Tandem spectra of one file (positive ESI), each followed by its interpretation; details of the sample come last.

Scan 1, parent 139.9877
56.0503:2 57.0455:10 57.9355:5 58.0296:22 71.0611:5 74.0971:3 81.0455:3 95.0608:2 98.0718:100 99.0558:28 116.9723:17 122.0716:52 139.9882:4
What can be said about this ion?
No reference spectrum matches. No confident formula. RT = 4.2 min

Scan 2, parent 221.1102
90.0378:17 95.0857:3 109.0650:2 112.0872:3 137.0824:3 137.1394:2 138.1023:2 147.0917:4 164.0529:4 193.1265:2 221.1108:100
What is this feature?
[M+H]+ of C12H16N2S, probably Xylazine, Cc1cccc(C)c1NC1=NCCCS1. Likely class: Benzene and substituted derivatives. Confidence 0.89. RT = 4.2 min.
Peaks: 221.1108 precursor; 164.0529 C9H10NS+; 147.0917 C9H11N2+; 95.0857 C7H11+; 90.0378 C3H8NS+
Structure candidates for C12H16N2S [M+H]+, most likely first: Xylazine, Cc1cccc(C)c1NC1=NCCCS1, p=0.89; none of these, p=0.11

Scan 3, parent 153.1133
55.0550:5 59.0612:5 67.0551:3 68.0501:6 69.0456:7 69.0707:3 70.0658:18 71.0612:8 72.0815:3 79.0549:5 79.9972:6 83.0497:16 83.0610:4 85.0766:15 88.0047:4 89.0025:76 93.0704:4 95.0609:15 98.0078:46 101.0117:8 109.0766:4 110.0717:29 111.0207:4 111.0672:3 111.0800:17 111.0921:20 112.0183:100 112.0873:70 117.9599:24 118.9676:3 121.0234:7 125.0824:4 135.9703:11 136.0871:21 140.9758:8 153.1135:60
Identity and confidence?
Composition C7H13N4+; not identified further. RT = 3.9 min

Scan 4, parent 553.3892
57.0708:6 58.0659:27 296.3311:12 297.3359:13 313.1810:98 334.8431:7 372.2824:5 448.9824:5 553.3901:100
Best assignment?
Ion formula probably C30H58NaO5S+. This scan alone may not settle the call. Confidence 0.68. RT = 4.0 min.
Peaks: 553.3901 precursor; 313.1810 C15H30NaO3S+; 57.0708 C4H9+
Structure candidates for C30H58O5S [M+Na]+, most likely first: Didodecyl 3,3'-sulphinylbispropionate, CCCCCCCCCCCCOC(=O)CC[S+]([O-])CCC(=O)OCCCCCCCCCCCC, p=0.24; none of these, p=0.76

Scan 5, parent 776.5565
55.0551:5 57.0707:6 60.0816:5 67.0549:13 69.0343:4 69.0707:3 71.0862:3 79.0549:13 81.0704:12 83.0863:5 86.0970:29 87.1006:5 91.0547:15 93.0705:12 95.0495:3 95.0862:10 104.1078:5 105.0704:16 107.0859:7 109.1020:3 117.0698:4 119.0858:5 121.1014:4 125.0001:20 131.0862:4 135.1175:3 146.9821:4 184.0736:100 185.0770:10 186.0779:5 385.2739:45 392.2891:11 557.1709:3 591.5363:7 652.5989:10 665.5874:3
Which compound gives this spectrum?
Ion formula probably C45H79NO7P+. Likely class: Glycerophospholipids. Confidence 0.85. RT = 3.8 min.
Peaks: 591.5363 C38H71O4+; 184.0736 C5H15NO4P+; 125.0001 C2H6O4P+; 119.0858 C9H11+; 107.0859 C8H11+; 105.0704 C8H9+; 104.1078 C5H14NO+; 95.0862 C7H11+; 93.0705 C7H9+; 91.0547 C7H7+; 86.0970 C5H12N+; 83.0863 C6H11+; 81.0704 C6H9+; 79.0549 C6H7+; 67.0549 C5H7+; 60.0816 C3H10N+; 57.0707 C4H9+; 55.0551 C4H7+

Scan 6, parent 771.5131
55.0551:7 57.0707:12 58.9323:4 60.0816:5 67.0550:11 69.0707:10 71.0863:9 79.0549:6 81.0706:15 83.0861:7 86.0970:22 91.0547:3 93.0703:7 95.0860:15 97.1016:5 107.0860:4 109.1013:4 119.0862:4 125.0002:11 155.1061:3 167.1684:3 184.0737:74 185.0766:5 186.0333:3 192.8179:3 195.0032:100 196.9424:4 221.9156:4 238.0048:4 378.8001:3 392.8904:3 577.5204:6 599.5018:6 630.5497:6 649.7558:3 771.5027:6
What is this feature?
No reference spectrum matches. No confident formula. By mass alone: 97.1016 C7H13+, 95.0860 C7H11+, 93.0703 C7H9+, 86.0970 C5H12N+, 83.0861 C6H11+, 81.0706 C6H9+, 79.0549 C6H7+, 71.0863 C5H11+, 69.0707 C5H9+, 67.0550 C5H7+, 57.0707 C4H9+, 55.0551 C4H7+. RT = 3.8 min

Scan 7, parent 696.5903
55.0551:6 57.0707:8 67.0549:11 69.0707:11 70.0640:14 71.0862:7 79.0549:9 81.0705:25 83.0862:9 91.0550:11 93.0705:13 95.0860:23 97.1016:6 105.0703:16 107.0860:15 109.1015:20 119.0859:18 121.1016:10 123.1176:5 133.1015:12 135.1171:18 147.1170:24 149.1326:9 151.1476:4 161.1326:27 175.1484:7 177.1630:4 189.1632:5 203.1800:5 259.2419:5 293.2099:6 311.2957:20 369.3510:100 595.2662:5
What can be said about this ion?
Likely formula C45H74O4 ([M+NH4]+, ion C45H78NO4+). Likely class: Steroids and steroid derivatives. Confidence 0.85. RT = 3.8 min.
Peaks: 311.2957 C20H39O2+; 203.1800 C15H23+; 175.1484 C13H19+; 161.1326 C12H17+; 149.1326 C11H17+; 147.1170 C11H15+; 135.1171 C10H15+; 133.1015 C10H13+; 123.1176 C9H15+; 121.1016 C9H13+; 119.0859 C9H11+; 109.1015 C8H13+; 107.0860 C8H11+; 105.0703 C8H9+; 97.1016 C7H13+; 95.0860 C7H11+; 93.0705 C7H9+; 91.0550 C7H7+; 83.0862 C6H11+; 81.0705 C6H9+; 79.0549 C6H7+; 71.0862 C5H11+; 69.0707 C5H9+; 67.0549 C5H7+; 57.0707 C4H9+; 55.0551 C4H7+

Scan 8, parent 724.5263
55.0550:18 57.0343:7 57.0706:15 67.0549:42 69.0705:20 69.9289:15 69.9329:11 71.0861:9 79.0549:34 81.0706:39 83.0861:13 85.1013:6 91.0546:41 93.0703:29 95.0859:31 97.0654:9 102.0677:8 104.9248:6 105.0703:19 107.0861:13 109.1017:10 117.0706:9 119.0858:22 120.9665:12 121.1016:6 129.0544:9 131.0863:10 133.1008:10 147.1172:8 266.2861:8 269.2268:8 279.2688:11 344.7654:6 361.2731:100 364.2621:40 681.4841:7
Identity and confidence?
Composition C41H75NO7P+; not identified further. Likely class: Glycerophospholipids. Confidence 1.00. RT = 3.7 min.
Peaks: 364.2621 C18H39NO4P+; 279.2688 C19H35O+; 269.2268 C20H29+; 266.2861 C18H36N+; 147.1172 C11H15+; 133.1008 C10H13+; 131.0863 C10H11+; 129.0544 C6H9O3+; 121.1016 C9H13+; 119.0858 C9H11+; 117.0706 C9H9+; 109.1017 C8H13+; 107.0861 C8H11+; 105.0703 C8H9+; 97.0654 C6H9O+; 95.0859 C7H11+; 93.0703 C7H9+; 91.0546 C7H7+; 85.1013 C6H13+; 83.0861 C6H11+; 81.0706 C6H9+; 79.0549 C6H7+; 71.0861 C5H11+; 69.0705 C5H9+; 67.0549 C5H7+; 57.0706 C4H9+; 57.0343 C3H5O+; 55.0550 C4H7+

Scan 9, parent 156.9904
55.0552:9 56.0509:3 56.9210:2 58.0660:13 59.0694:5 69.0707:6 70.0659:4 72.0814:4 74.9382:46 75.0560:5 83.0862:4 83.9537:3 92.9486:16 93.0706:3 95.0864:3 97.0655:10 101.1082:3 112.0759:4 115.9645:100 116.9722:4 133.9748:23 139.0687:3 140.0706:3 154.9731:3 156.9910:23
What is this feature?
Reads as inorganic or metal-containing ion. Confidence 0.80. RT = 3.9 min

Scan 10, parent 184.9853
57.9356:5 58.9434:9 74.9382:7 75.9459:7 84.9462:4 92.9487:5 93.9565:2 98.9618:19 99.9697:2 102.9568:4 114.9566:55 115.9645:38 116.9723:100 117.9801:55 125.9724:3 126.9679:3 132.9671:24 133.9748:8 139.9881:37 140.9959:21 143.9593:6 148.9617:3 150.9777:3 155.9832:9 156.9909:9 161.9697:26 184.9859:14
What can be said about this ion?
Reads as inorganic or metal-containing ion. Confidence 0.80. RT = 3.8 min

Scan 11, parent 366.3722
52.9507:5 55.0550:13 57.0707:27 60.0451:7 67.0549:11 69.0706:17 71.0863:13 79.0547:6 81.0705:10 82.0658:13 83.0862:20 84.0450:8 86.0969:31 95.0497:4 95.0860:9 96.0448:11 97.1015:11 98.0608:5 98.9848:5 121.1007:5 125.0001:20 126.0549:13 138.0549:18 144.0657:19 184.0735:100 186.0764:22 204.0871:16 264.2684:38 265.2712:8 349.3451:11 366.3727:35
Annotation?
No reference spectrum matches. No confident formula. By mass alone: 144.0657 C6H10NO3+, 98.0608 C5H8NO+, 97.1015 C7H13+, 96.0448 C5H6NO+, 95.0860 C7H11+, 86.0969 C5H12N+, 84.0450 C4H6NO+, 83.0862 C6H11+, 82.0658 C5H8N+, 81.0705 C6H9+, 79.0547 C6H7+, 71.0863 C5H11+, 69.0706 C5H9+, 67.0549 C5H7+, 60.0451 C2H6NO+, 57.0707 C4H9+, 55.0550 C4H7+. RT = 3.7 min

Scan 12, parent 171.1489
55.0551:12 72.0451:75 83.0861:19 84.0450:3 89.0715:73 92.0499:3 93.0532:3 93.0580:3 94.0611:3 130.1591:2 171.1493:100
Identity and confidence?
Likely formula C9H18N2O ([M+H]+, ion C9H19N2O+). Confidence 0.89. RT = 4.1 min.
Peaks: 171.1493 precursor; 92.0499 C6H6N+; 89.0715 C3H9N2O+; 83.0861 C6H11+; 72.0451 C3H6NO+; 55.0551 C4H7+
Structure candidates for C9H18N2O [M+H]+, most likely first: 3-Cyclohexyl-1,1-dimethylurea, CN(C)C(=O)NC1CCCCC1, p=0.28; none of these, p=0.72

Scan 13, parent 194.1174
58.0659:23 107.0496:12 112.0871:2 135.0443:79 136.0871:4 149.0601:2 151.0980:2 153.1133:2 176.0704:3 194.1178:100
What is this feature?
Likely formula C11H16NO2 ([M]+, ion C11H16NO2+). Confidence 0.87. RT = 3.7 min.
Peaks: 194.1178 precursor; 135.0443 C8H7O2+; 107.0496 C7H7O+; 58.0659 C3H8N+
Structure candidates for C11H16NO2 [M]+, most likely first: (4-carboxyphenyl)methyl-trimethylazanium, C[N+](C)(C)Cc1ccc(C(=O)O)cc1, p=0.57; (3-carboxyphenyl)methyl-trimethylazanium, C[N+](C)(C)Cc1cccc(C(=O)O)c1, p=0.06; none of these, p=0.37

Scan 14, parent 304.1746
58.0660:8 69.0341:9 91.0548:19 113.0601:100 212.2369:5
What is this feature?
[M+NH4]+ of C14H22O6, probably C=C(C)C(=O)OCCOCCOCCOC(=O)C(=C)C. Likely class: Carboxylic acids and derivatives. Confidence 0.75. RT = 4.2 min.
Peaks: 113.0601 C6H9O2+ (*CCOC(=O)C(=C)C); 91.0548 C7H7+; 69.0341 C4H5O+ (*C(=O)C(=C)C)
Structure candidates for C14H22O6 [M+NH4]+, most likely first: C=C(C)C(=O)OCCOCCOCCOC(=O)C(=C)C, p=0.75; none of these, p=0.25

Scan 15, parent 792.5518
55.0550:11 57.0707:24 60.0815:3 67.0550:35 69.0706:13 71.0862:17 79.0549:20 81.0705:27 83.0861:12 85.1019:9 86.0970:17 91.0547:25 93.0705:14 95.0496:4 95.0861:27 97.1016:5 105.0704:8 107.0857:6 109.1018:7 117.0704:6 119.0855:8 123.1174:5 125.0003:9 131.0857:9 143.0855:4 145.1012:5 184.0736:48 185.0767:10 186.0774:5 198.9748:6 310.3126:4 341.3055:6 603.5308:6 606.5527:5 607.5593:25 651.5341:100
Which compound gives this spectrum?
Ion formula probably C45H79NO8P+. Likely class: Glycerophospholipids. Confidence 0.85. RT = 3.9 min.
Peaks: 341.3055 C21H41O3+; 184.0736 C5H15NO4P+; 145.1012 C11H13+; 131.0857 C10H11+; 125.0003 C2H6O4P+; 123.1174 C9H15+; 119.0855 C9H11+; 117.0704 C9H9+; 109.1018 C8H13+; 107.0857 C8H11+; 105.0704 C8H9+; 97.1016 C7H13+; 95.0861 C7H11+; 95.0496 C6H7O+; 93.0705 C7H9+; 91.0547 C7H7+; 86.0970 C5H12N+; 85.1019 C6H13+; 83.0861 C6H11+; 81.0705 C6H9+; 79.0549 C6H7+; 71.0862 C5H11+; 69.0706 C5H9+; 67.0550 C5H7+; 57.0707 C4H9+; 55.0550 C4H7+

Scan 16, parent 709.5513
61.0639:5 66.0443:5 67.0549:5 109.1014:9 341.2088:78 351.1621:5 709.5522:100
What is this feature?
A weak lead: CE 20:5;O, C47H74O3, [M+Na]+. This ion alone may not settle the call. Confidence 0.59. RT = 4.2 min.
Peaks: 709.5522 precursor; 341.2088 C20H30NaO3+; 109.1014 C8H13+; 67.0549 C5H7+

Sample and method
Acquired on: Q Exactive Plus
Run type: blank
Method: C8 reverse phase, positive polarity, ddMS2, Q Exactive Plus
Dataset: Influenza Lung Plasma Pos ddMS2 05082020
